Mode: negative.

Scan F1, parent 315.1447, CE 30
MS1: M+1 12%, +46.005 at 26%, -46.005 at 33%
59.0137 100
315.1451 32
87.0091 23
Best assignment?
Best ion formula, uncertain: C15H23O7-. Retention 12.7 min.
Peak assignments: 315.1451 = precursor | 87.0091 = C3H3O3- | 59.0137 = C2H3O2-

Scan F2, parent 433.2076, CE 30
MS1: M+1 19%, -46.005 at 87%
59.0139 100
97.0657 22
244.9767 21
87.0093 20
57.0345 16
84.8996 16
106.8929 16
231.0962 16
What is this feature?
The ion is C20H33O10-. A better scan would help confirm this. Retention 12.7 min.
Peak assignments: 97.0657 = C6H9O- | 87.0093 = C3H3O3- | 59.0139 = C2H3O2- | 57.0345 = C3H5O-

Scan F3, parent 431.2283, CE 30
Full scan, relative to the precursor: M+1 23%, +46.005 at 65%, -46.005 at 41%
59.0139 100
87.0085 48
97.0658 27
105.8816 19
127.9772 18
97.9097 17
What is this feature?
Best ion formula, uncertain: C21H35O9-. Retention 12.7 min.
Peak assignments: 97.0658 = C6H9O- | 87.0085 = C3H3O3- | 59.0139 = C2H3O2-

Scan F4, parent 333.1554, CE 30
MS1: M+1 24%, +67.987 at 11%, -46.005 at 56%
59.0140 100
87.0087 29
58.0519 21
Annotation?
Best ion formula, uncertain: C15H25O8-. Retention 12.7 min.
Peak assignments: 87.0087 = C3H3O3- | 59.0140 = C2H3O2-

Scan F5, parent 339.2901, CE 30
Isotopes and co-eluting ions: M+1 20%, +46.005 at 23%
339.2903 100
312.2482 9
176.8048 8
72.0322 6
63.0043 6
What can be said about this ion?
Best ion formula, uncertain: C21H39O3-. Retention 12.7 min.

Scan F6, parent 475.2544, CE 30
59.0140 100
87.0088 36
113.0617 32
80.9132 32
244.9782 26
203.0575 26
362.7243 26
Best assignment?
The ion is C23H39O10-. A better scan would help confirm this. The spectrum may be mixed. Retention 12.7 min.
Peak assignments: 113.0617 = C6H9O2- | 87.0088 = C3H3O3- | 59.0140 = C2H3O2-

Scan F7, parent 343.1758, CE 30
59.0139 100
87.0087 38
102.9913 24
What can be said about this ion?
Best ion formula, uncertain: C17H27O7-. The spectrum may be mixed. Retention 12.7 min.
Peak assignments: 87.0087 = C3H3O3- | 59.0139 = C2H3O2-

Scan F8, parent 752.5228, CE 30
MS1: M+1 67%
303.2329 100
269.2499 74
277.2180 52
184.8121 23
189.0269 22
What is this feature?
The ion is C42H75NO8P-. Likely class: Glycerophospholipids. Retention 12.7 min.
Peak assignments: 303.2329 = C20H31O2- | 277.2180 = C18H29O2-

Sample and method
Acquired on: Thermo Orbitrap ID-X Tribrid
Run type: pooled QC
Method: negative mode lipidomics, C18
This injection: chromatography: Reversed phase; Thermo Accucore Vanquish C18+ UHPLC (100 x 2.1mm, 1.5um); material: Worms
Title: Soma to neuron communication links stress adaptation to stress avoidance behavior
